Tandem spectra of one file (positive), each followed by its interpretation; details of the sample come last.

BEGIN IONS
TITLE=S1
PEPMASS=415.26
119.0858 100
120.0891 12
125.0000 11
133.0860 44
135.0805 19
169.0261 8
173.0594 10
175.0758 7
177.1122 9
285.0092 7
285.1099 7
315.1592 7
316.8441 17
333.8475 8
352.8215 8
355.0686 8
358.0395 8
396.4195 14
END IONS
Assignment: Low-mass fragments fit 119.0858 C9H11+. It comes off at 15.7 min.

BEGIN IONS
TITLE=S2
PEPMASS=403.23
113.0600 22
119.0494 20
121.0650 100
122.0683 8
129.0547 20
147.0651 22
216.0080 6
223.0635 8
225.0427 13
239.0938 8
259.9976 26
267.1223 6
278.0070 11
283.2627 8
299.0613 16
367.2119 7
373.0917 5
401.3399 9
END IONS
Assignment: Low-mass fragments fit 121.0650 C8H9O+, 113.0600 C6H9O2+. It comes off at 15.7 min.

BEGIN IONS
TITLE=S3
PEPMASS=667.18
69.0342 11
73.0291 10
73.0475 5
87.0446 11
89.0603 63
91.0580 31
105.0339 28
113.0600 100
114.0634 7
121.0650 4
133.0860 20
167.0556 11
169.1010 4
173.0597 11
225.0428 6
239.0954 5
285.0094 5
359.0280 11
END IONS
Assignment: Low-mass fragments fit 113.0600 C6H9O2+, 89.0603 C4H9O2+, 87.0446 C4H7O2+, 73.0291 C3H5O2+, 69.0342 C4H5O+. It comes off at 15.7 min.

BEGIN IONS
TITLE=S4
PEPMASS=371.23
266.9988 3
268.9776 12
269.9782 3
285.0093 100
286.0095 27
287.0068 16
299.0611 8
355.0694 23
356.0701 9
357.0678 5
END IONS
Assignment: Reads as siloxane background ion. (p = 0.95). It comes off at 15.7 min.

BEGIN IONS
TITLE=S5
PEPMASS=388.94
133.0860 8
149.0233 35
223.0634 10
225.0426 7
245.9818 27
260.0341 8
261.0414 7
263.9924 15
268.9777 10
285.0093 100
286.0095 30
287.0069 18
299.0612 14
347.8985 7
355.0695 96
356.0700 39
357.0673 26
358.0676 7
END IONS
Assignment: Reads as siloxane background ion. (p = 0.95). It comes off at 15.7 min.

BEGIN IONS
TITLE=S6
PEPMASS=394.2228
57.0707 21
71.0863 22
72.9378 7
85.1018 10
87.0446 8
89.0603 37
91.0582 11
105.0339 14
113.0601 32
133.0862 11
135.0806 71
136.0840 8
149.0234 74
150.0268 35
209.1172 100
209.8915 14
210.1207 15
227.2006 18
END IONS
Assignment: Low-mass fragments fit 133.0862 C6H13O3+, 113.0601 C6H9O2+, 89.0603 C4H9O2+, 87.0446 C4H7O2+, 85.1018 C6H13+, 71.0863 C5H11+, 57.0707 C4H9+. It comes off at 15.6 min.

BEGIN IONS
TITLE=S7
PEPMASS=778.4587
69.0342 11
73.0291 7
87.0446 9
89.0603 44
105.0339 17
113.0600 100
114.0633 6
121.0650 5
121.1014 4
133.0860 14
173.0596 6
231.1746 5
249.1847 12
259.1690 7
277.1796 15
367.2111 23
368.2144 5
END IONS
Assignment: Low-mass fragments fit 113.0600 C6H9O2+, 89.0603 C4H9O2+, 87.0446 C4H7O2+, 73.0291 C3H5O2+, 69.0342 C4H5O+. It comes off at 15.7 min.

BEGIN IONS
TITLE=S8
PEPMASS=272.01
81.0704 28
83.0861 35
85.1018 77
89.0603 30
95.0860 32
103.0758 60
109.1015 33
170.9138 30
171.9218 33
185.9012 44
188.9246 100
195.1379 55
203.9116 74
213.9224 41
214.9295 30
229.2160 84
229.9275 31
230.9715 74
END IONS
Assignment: No annotation. It comes off at 15.6 min.

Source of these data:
Source: Theonella swinhoei
Instrument: Q Exactive
Preparation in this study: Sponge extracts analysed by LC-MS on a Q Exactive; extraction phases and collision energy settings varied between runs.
Study design: Extracts of Theonella swinhoei (white chemotype) sponges from Israel and Japan were analysed by LC-MS to study production of theonellamide peptides. Runs cover whole sponge, separated cell fractions and different extraction or acquisition settings.
Study: Theonella swinhoei (white chemotype)
